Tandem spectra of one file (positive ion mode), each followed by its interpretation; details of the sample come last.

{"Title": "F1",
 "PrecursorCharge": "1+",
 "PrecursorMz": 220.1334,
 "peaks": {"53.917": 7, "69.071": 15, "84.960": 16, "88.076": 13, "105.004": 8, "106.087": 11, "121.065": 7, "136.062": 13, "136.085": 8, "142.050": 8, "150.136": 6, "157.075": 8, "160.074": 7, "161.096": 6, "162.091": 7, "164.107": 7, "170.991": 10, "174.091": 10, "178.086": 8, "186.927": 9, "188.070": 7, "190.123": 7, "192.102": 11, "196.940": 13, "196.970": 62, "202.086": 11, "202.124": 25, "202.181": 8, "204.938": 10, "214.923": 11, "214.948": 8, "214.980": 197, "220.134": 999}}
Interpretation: Composition C13H18NO2+; not identified further. A better scan would help confirm this. Retention 141 s.

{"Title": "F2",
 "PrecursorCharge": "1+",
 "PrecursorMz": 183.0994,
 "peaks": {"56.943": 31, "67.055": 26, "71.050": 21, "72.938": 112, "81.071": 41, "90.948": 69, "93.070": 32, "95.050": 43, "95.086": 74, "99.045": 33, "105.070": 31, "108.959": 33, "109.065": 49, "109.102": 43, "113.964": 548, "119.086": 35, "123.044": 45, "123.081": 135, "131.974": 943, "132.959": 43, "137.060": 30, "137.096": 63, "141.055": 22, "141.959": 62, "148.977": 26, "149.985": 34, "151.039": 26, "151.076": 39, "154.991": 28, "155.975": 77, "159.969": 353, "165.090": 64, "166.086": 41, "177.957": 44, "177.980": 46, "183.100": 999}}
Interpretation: Best ion formula, uncertain: C6H11N6O+. A better scan would help confirm this. Some main peaks are unassigned, so the spectrum may be mixed. Retention 146 s.

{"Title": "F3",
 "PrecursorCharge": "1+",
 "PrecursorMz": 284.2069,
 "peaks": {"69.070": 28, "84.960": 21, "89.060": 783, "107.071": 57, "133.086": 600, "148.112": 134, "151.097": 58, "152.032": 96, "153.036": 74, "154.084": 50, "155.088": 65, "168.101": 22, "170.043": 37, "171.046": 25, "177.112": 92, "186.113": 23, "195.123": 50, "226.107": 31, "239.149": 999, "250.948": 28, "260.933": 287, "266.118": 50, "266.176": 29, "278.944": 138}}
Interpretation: Ion C12H30NO6+, likely [M+NH4]+ of C12H26O6; structure open. Likely class: Organooxygen compounds. Retention 151 s.
Structure candidates for C12H26O6 [M+NH4]+, most likely first: 3,6,9,12,15-Pentaoxaheptadecan-1-ol, CCOCCOCCOCCOCCOCCO: 0.43 | something else: 0.57
Assigned peaks: 89.060 C4H9O2+ | 107.071 C4H11O3+ | 133.086 C6H13O3+ | 151.097 C6H15O4+ | 195.123 C8H19O5+ loss of C4H11NO | 239.149 C10H23O6+ loss of C2H7N

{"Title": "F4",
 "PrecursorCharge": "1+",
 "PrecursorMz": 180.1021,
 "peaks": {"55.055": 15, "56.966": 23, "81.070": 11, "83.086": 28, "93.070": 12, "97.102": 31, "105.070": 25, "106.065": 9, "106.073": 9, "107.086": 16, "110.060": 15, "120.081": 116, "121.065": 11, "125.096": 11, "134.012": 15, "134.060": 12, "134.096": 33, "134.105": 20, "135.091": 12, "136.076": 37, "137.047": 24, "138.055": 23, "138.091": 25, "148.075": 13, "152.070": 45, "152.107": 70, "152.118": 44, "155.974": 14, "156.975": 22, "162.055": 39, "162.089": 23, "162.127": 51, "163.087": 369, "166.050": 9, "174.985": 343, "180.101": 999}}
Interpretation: Ion C10H14NO2+, likely [M+H]+ of C10H13NO2; structure open. Retention 156 s.

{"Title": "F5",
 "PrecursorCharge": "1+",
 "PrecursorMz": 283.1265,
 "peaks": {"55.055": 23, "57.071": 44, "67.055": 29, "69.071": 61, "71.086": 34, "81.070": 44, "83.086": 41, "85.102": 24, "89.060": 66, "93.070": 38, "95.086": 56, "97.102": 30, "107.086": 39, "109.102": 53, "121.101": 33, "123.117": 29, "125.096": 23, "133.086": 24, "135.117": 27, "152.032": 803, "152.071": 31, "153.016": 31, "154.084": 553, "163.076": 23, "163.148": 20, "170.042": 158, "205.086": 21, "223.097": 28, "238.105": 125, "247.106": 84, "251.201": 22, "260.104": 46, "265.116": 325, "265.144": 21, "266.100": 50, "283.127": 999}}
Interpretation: [M+Na]+ of C11H20N2O5; a weak lead is gamma-Glutamylleucine, CC(C)CC(NC(=O)CCC(N)C(=O)O)C(=O)O or something close to it. Likely class: Carboxylic acids and derivatives. Retention 163 s.
Structure candidates for C11H20N2O5 [M+Na]+, most likely first: gamma-Glutamylleucine, CC(C)CC(NC(=O)CCC(N)C(=O)O)C(=O)O: 0.15 | 2-[[(4S)-4-amino-4-carboxybutanoyl]amino]hexanoic acid, CCCCC(NC(=O)CCC(N)C(=O)O)C(=O)O: 0.05 | gamma-Glu-Ile, CCC(C)C(NC(=O)CCC(N)C(=O)O)C(=O)O: 0.03 | something else: 0.77
Assigned peaks: 57.071 C4H9+ | 69.071 C5H9+ | 71.086 C5H11+ | 81.070 C6H9+ | 83.086 C6H11+ | 89.060 C4H9O2+ | 93.070 C7H9+ | 95.086 C7H11+ | 107.086 C8H11+ | 109.102 C8H13+ | 121.101 C9H13+ | 152.032 C5H7NNaO3+ | 154.084 C6H13NNaO2+ | 170.042 C5H9NNaO4+ | 238.105 C10H17NNaO4+ loss of CH3NO | 265.116 C11H18N2NaO4+ loss of H2O | 266.100 C11H17NNaO5+ loss of NH3 | 283.127 C11H20N2NaO5+ (precursor)

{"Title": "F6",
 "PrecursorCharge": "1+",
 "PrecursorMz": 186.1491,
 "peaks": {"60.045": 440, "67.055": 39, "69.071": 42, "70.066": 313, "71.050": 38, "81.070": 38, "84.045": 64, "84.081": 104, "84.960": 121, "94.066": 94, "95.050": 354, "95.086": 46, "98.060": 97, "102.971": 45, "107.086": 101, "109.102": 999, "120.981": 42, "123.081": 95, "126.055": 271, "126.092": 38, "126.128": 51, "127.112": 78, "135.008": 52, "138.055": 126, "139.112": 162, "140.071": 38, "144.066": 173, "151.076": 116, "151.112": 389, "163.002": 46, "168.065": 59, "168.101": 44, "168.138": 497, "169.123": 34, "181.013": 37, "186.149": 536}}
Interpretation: Ion C10H20NO2+, likely [M+H]+ of C10H19NO2; structure open. Retention 167 s.
Structure candidates for C10H19NO2 [M+H]+, most likely first: Atagabalin, CC1CC(CN)(CC(=O)O)CC1C: 0.23 | something else: 0.77
Assigned peaks: 60.045 C2H6NO+ | 69.071 C5H9+ | 70.066 C4H8N+ | 84.045 C4H6NO+ | 84.081 C5H10N+ | 94.066 C6H8N+ loss of C4H12O2 | 95.050 C6H7O+ loss of C4H13NO | 95.086 C7H11+ loss of C3H9NO2 | 98.060 C5H8NO+ loss of C5H12O | 107.086 C8H11+ loss of C2H9NO2 | 109.102 C8H13+ loss of C2H7NO2 | 123.081 C8H11O+ loss of C2H9NO | 126.128 C8H16N+ loss of C2H4O2 | 127.112 C8H15O+ loss of C2H5NO | 139.112 C9H15O+ loss of CH5NO | 151.112 C10H15O+ loss of H2O + NH3 | 168.138 C10H18NO+ loss of H2O | 186.149 C10H20NO2+ (precursor)

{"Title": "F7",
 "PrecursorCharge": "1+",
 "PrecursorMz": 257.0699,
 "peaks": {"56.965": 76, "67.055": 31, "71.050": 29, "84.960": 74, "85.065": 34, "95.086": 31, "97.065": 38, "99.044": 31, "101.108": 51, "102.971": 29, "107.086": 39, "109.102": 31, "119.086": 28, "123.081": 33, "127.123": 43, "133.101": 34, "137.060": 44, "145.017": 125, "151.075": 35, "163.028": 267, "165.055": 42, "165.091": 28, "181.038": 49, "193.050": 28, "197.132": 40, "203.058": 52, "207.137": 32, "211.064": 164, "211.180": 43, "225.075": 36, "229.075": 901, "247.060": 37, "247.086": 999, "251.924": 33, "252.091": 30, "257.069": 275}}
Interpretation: Likely metal adduct ion. Retention 169 s.

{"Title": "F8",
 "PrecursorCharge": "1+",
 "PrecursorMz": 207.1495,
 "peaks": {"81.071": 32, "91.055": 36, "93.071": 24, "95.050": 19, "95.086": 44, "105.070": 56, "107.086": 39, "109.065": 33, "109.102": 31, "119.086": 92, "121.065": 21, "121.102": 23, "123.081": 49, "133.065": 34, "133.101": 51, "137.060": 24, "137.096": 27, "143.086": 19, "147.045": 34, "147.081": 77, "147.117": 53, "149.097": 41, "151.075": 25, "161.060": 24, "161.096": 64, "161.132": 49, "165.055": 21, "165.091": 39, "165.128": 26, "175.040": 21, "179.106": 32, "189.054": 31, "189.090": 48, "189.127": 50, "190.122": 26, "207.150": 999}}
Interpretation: Best ion formula, uncertain: C12H19N2O+. Retention 170 s.
Assigned peaks: 81.071 C6H9+ | 91.055 C7H7+ | 93.071 C7H9+ | 95.050 C6H7O+ | 95.086 C7H11+ | 105.070 C8H9+ | 107.086 C8H11+ | 109.065 C7H9O+ loss of C5H10N2 | 109.102 C8H13+ loss of C4H6N2O | 119.086 C9H11+ loss of C3H8N2O | 121.065 C8H9O+ loss of C4H10N2 | 121.102 C9H13+ loss of C3H6N2O | 123.081 C8H11O+ loss of C4H8N2 | 133.065 C9H9O+ loss of C3H10N2 | 133.101 C10H13+ loss of C2H6N2O | 137.096 C9H13O+ loss of C3H6N2 | 143.086 C11H11+ loss of CH8N2O | 147.081 C10H11O+ loss of C2H8N2 | 147.117 C11H15+ loss of CH4N2O | 149.097 C10H13O+ loss of C2H6N2 | 161.096 C11H13O+ loss of CH6N2 | 165.128 C11H17O+ loss of CH2N2 | 207.150 C12H19N2O+ (precursor)

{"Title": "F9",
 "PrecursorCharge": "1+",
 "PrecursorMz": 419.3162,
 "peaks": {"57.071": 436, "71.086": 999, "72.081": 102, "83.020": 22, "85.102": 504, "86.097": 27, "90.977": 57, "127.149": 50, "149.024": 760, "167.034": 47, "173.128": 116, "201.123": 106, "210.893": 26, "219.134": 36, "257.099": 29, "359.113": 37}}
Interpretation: Ion C26H43O4+, likely [M+H]+ of C26H42O4; structure open. Likely class: Benzene and substituted derivatives. Retention 171 s.
Structure candidates for C26H42O4 [M+H]+, most likely first: Diisononyl phthalate, CC(C)CCCCCCOC(=O)c1ccccc1C(=O)OCCCCCCC(C)C: 0.30 | Bis(3,5,5-trimethylhexyl) phthalate, CC(CCOC(=O)c1ccccc1C(=O)OCCC(C)CC(C)(C)C)CC(C)(C)C: 0.05 | bis(2,4-dimethylheptyl) benzene-1,2-dicarboxylate, CCCC(C)CC(C)COC(=O)c1ccccc1C(=O)OCC(C)CC(C)CCC: 0.03 | something else: 0.62
Assigned peaks: 57.071 C4H9+ | 71.086 C5H11+ | 85.102 C6H13+ | 127.149 C9H19+ | 149.024 C8H5O3+ | 167.034 C8H7O4+

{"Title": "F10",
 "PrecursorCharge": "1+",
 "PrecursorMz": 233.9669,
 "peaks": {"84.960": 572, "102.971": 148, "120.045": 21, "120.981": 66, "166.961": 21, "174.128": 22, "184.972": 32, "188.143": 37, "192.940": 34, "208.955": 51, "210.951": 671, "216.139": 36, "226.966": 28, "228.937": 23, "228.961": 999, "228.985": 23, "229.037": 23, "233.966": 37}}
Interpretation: Likely inorganic or metal-containing ion. Retention 173 s.

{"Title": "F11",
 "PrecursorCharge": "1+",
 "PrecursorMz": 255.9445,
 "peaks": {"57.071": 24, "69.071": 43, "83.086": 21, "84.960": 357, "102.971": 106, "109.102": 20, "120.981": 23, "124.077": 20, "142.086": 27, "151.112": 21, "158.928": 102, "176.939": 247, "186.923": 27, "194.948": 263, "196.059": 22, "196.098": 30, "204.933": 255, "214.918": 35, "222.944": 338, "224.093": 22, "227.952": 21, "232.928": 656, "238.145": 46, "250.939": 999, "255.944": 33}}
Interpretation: Likely inorganic or metal-containing ion. Retention 173 s.

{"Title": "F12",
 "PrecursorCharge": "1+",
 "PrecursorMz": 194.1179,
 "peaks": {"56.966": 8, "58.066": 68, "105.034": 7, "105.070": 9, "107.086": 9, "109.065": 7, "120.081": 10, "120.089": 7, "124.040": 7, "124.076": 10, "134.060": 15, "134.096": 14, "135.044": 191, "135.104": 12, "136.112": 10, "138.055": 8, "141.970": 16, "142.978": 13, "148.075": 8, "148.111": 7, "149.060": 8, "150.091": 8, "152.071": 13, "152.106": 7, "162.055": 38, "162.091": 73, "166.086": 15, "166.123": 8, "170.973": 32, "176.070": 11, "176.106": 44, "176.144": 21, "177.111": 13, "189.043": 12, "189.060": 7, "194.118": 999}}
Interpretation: Ion C11H16NO2+, likely [M+H]+ of C11H15NO2; structure open. Retention 175 s.
Assigned peaks: 58.066 C3H8N+ | 105.070 C8H9+ loss of C3H7NO2 | 107.086 C8H11+ loss of C3H5NO2 | 120.081 C8H10N+ loss of C3H6O2 | 124.076 C7H10NO+ loss of C4H6O | 134.060 C8H8NO+ loss of C3H8O | 134.096 C9H12N+ loss of C2H4O2 | 135.044 C8H7O2+ loss of C3H9N | 136.112 C9H14N+ loss of C2H2O2 | 138.055 C7H8NO2+ loss of C4H8 | 149.060 C9H9O2+ loss of C2H7N | 152.071 C8H10NO2+ loss of C3H6 | 162.091 C10H12NO+ loss of CH4O | 166.086 C9H12NO2+ loss of C2H4 | 166.123 C10H16NO+ loss of CO | 194.118 C11H16NO2+ (precursor)

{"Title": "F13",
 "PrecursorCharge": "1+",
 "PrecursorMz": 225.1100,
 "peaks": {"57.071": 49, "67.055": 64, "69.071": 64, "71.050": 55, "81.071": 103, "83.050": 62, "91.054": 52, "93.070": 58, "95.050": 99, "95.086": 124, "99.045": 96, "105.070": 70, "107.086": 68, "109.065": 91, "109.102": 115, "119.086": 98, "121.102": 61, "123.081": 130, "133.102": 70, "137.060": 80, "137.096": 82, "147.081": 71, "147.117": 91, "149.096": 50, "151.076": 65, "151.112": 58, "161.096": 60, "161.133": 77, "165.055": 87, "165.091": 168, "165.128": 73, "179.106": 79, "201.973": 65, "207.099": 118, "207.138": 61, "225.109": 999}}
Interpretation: Best ion formula, uncertain: C10H18NaO4+. The call may need more than this one scan. Retention 178 s.
Assigned peaks: 57.071 C4H9+ | 67.055 C5H7+ | 69.071 C5H9+ | 71.050 C4H7O+ | 81.071 C6H9+ | 83.050 C5H7O+ | 91.054 C7H7+ | 93.070 C7H9+ | 95.050 C6H7O+ | 95.086 C7H11+ | 99.045 C5H7O2+ | 105.070 C8H9+ | 107.086 C8H11+ | 109.065 C7H9O+ | 109.102 C8H13+ | 119.086 C9H11+ | 121.102 C9H13+ | 123.081 C8H11O+ | 133.102 C10H13+ loss of H5NaO4 | 137.060 C8H9O2+ loss of C2H9NaO2 | 137.096 C9H13O+ loss of CH5NaO3 | 147.081 C10H11O+ loss of H7NaO3 | 149.096 C10H13O+ loss of H5NaO3 | 151.076 C9H11O2+ loss of CH7NaO2 | 151.112 C10H15O+ loss of H3NaO3 | 165.091 C10H13O2+ loss of H5NaO2 | 225.109 C10H18NaO4+ (precursor)

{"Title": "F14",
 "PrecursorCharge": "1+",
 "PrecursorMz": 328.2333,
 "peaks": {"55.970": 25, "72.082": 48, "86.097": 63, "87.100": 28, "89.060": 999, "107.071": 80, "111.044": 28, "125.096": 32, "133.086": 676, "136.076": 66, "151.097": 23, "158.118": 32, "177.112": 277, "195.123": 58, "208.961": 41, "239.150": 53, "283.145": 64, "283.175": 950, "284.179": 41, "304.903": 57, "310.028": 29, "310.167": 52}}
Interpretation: Tentatively CCOCCOCCOCCOCCOCCOCCO (C14H30O7, [M+NH4]+). Likely class: Organooxygen compounds. Retention 183 s.
Structure candidates for C14H30O7 [M+NH4]+, most likely first: CCOCCOCCOCCOCCOCCOCCO: 0.62 | something else: 0.38
Assigned peaks: 89.060 C4H9O2+ | 107.071 C4H11O3+ | 133.086 C6H13O3+ | 177.112 C8H17O4+ | 195.123 C8H19O5+ | 239.150 C10H23O6+ loss of C4H11NO | 283.175 C12H27O7+ loss of C2H7N

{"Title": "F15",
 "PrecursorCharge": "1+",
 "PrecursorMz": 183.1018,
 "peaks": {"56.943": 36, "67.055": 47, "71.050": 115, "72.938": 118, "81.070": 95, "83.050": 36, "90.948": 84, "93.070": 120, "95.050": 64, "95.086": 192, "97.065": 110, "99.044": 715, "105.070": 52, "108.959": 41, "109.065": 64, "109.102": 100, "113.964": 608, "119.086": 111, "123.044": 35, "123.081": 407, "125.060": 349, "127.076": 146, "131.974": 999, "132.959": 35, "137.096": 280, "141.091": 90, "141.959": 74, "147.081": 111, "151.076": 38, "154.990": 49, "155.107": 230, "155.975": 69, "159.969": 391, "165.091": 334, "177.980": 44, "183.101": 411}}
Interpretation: Ion C10H15O3+, likely [M+H]+ of C10H14O3; structure open. Retention 187 s.
Assigned peaks: 67.055 C5H7+ | 71.050 C4H7O+ | 81.070 C6H9+ | 93.070 C7H9+ loss of C3H6O3 | 95.050 C6H7O+ loss of C4H8O2 | 95.086 C7H11+ loss of C3H4O3 | 97.065 C6H9O+ loss of C4H6O2 | 99.044 C5H7O2+ loss of C5H8O | 105.070 C8H9+ loss of C2H6O3 | 109.065 C7H9O+ loss of C3H6O2 | 109.102 C8H13+ loss of C2H2O3 | 119.086 C9H11+ loss of CH2O2 + H2O | 123.081 C8H11O+ loss of C2H4O2 | 125.060 C7H9O2+ loss of C3H6O | 127.076 C7H11O2+ loss of C3H4O | 137.096 C9H13O+ loss of CH2O2 | 141.091 C8H13O2+ loss of C2H2O | 147.081 C10H11O+ loss of 2 H2O | 155.107 C9H15O2+ loss of CO | 165.091 C10H13O2+ loss of H2O | 183.101 C10H15O3+ (precursor)

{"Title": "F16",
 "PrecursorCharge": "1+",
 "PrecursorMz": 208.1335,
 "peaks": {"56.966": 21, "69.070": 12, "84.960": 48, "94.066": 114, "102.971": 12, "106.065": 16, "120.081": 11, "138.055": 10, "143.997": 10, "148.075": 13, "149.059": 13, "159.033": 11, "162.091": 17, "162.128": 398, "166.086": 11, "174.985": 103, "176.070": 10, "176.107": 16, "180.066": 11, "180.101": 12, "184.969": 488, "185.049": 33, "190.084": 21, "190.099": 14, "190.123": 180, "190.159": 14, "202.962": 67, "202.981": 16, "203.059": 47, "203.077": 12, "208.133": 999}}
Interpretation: Composition C12H18NO2+; not identified further. Retention 192 s.
Assigned peaks: 94.066 C6H8N+ | 162.128 C11H16N+ loss of CH2O2 | 190.123 C12H16NO+ loss of H2O | 208.133 C12H18NO2+ (precursor)

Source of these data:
Source given for the study: environmental samples
Study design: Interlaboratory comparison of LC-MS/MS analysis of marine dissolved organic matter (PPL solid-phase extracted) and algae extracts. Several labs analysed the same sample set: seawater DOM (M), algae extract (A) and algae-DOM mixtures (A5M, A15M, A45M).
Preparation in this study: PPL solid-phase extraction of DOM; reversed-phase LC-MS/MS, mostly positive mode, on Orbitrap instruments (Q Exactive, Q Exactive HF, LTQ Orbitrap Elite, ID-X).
Run details: extract: PPL solid-phase extraction; method: laboratory 7; material: algae extract
Title: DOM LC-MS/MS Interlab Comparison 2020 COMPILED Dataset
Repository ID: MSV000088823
